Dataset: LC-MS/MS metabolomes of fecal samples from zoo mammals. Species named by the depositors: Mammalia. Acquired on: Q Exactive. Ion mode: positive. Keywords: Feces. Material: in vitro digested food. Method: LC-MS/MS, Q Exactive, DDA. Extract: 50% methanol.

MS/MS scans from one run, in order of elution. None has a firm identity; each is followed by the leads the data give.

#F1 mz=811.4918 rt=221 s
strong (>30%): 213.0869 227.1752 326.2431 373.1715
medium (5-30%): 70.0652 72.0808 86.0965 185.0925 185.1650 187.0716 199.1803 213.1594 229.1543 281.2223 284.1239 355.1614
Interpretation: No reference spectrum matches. No formula scored well. Small ions: 86.0965 C5H12N+, 72.0808 C4H10N+, 70.0652 C4H8N+.

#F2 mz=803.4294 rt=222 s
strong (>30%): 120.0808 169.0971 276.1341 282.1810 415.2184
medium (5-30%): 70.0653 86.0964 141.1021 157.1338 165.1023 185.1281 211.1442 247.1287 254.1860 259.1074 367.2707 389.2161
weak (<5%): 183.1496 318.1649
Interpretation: Tentative composition C38H59N8O11+.
Peaks: m/z 70.0653 C4H8N+; m/z 86.0964 C5H12N+; m/z 120.0808 C8H10N+; m/z 141.1021 C7H13N2O+; m/z 157.1338 C8H17N2O+; m/z 165.1023 C9H13N2O+; m/z 169.0971 C8H13N2O2+; m/z 183.1496 C10H19N2O+; m/z 185.1281 C9H17N2O2+; m/z 211.1442 C11H19N2O2+; m/z 247.1287 C10H19N2O5+; m/z 254.1860 C13H24N3O2+; m/z 259.1074 C14H15N2O3+; m/z 276.1341 C14H18N3O3+; m/z 282.1810 C14H24N3O3+; m/z 367.2707 C19H35N4O3+; m/z 389.2161 C19H33O8+

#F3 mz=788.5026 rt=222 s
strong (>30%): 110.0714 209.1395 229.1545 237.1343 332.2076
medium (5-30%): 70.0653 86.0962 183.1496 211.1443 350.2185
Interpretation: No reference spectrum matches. No formula scored well. Small ions: 110.0714 C5H8N3+, 86.0962 C5H12N+, 70.0653 C4H8N+.

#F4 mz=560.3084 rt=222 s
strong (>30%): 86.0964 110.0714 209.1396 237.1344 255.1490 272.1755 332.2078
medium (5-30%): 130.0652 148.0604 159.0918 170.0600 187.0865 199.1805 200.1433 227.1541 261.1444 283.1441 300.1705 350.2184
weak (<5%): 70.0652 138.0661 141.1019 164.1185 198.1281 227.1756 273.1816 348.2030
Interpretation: Tentative composition C28H42N5O7+.
Peaks: m/z 70.0652 C4H8N+; m/z 86.0964 C5H12N+; m/z 110.0714 C5H8N3+; m/z 130.0652 C9H8N+; m/z 138.0661 C6H8N3O+; m/z 141.1019 C7H13N2O+; m/z 148.0604 C5H10NO4+; m/z 159.0918 C10H11N2+; m/z 164.1185 C9H14N3+; m/z 170.0600 C11H8NO+; m/z 187.0865 C11H11N2O+; m/z 198.1281 C14H16N+; m/z 199.1805 C11H23N2O+; m/z 200.1433 C14H18N+; m/z 209.1396 C10H17N4O+; m/z 227.1541 C15H19N2+; m/z 227.1756 C12H23N2O2+; m/z 237.1344 C11H17N4O2+; m/z 255.1490 C16H19N2O+; m/z 261.1444 C11H21N2O5+; m/z 272.1755 C16H22N3O+; m/z 283.1441 C17H19N2O2+; m/z 300.1705 C17H22N3O2+; m/z 332.2078 C17H26N5O2+; m/z 348.2030 C17H26N5O3+; m/z 350.2184 C17H28N5O3+

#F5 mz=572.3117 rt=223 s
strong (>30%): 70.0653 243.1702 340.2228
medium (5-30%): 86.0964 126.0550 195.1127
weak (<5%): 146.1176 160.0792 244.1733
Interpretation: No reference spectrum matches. Formula candidates: C34H42N3O5+, score 0.41. Small ions: 126.0550 C6H8NO2+, 86.0964 C5H12N+, 70.0653 C4H8N+.

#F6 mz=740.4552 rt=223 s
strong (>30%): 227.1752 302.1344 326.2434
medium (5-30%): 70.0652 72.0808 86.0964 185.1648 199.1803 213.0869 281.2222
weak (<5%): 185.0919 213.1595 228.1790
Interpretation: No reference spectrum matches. No formula scored well. Small ions: 86.0964 C5H12N+, 72.0808 C4H10N+, 70.0652 C4H8N+.

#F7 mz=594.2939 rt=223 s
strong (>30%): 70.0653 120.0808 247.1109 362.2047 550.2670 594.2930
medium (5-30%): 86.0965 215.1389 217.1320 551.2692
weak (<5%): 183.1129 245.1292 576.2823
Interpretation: Tentative composition C28H44N5O7S+. A better scan would help confirm this.
Peaks: m/z 70.0653 C4H8N+; m/z 86.0965 C5H12N+; m/z 120.0808 C8H10N+; m/z 183.1129 C9H15N2O2+; m/z 215.1389 C10H19N2O3+; m/z 245.1292 C14H17N2O2+; m/z 594.2930 precursor

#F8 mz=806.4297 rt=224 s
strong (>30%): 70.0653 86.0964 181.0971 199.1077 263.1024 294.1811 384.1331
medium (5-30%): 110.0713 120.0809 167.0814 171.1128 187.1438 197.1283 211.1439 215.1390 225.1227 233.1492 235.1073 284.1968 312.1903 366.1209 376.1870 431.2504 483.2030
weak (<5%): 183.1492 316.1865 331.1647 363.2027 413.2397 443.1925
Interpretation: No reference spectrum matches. No formula scored well. Small ions: 171.1128 C8H15N2O2+, 167.0814 C8H11N2O2+, 120.0809 C8H10N+, 110.0713 C5H8N3+, 86.0964 C5H12N+, 70.0653 C4H8N+.

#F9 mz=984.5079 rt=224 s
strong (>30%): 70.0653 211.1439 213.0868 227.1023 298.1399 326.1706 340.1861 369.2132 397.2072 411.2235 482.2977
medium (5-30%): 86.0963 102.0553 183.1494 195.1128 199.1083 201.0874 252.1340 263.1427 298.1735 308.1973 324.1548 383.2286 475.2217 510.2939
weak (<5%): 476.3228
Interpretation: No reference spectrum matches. No formula scored well. Small ions: 102.0553 C4H8NO2+, 86.0963 C5H12N+, 70.0653 C4H8N+.

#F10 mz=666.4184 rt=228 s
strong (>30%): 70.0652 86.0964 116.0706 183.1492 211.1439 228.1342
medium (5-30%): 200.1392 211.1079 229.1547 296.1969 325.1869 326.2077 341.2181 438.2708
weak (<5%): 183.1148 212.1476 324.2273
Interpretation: Tentative composition C32H56N7O8+.
Peaks: m/z 70.0652 C4H8N+; m/z 86.0964 C5H12N+; m/z 116.0706 C5H10NO2+; m/z 183.1492 C10H19N2O+; m/z 200.1392 C9H18N3O2+; m/z 211.1079 C10H15N2O3+; m/z 211.1439 C11H19N2O2+; m/z 228.1342 C10H18N3O3+; m/z 229.1547 C11H21N2O3+; m/z 296.1969 C15H26N3O3+; m/z 324.2273 C17H30N3O3+; m/z 325.1869 C15H25N4O4+; m/z 341.2181 C16H29N4O4+; m/z 438.2708 C21H36N5O5+

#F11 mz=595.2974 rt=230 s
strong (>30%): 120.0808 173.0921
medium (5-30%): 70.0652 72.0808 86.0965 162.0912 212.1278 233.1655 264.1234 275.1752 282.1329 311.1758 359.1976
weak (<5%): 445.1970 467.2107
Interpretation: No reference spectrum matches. Formula candidates: C28H43N4O10+, score 0.24. Small ions: 173.0921 C7H13N2O3+, 120.0808 C8H10N+, 86.0965 C5H12N+, 72.0808 C4H10N+, 70.0652 C4H8N+.

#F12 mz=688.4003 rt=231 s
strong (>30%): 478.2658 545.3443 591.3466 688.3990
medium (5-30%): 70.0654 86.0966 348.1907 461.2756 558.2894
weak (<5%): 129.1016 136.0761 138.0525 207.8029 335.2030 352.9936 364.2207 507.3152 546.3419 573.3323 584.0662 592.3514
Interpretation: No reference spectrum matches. No formula scored well. Small ions: 136.0761 C8H10NO+, 86.0966 C5H12N+, 70.0654 C4H8N+.

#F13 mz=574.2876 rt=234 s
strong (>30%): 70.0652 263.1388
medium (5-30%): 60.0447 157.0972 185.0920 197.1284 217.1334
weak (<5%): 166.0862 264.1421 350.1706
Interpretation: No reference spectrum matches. Formula candidates: C28H40N5O8+, score 0.11. Small ions: 157.0972 C7H13N2O2+, 70.0652 C4H8N+, 60.0447 C2H6NO+.

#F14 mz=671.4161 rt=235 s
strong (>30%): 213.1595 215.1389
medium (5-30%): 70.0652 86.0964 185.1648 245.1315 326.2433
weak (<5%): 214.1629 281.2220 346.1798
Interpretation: Tentative composition C32H59N6O7S+.
Peaks: m/z 70.0652 C4H8N+; m/z 86.0964 C5H12N+; m/z 185.1648 C10H21N2O+; m/z 213.1595 C11H21N2O2+; m/z 215.1389 C10H19N2O3+; m/z 281.2220 C16H29N2O2+; m/z 326.2433 C17H32N3O3+
Chance of each structure for C32H58N6O7S [M+H]+: CSCCC(NC(=O)C(NC(=O)C(N)CC(C)C)C(C)C)C(=O)NC(CC(C)C)C(=O)N1CCCC1C(=O)NC(C(=O)O)C(C)C (in silico) 12%; not listed 88%

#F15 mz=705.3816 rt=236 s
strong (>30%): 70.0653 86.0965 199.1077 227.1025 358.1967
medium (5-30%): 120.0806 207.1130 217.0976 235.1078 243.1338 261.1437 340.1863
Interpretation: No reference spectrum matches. No formula scored well. Small ions: 120.0806 C8H10N+, 86.0965 C5H12N+, 70.0653 C4H8N+.
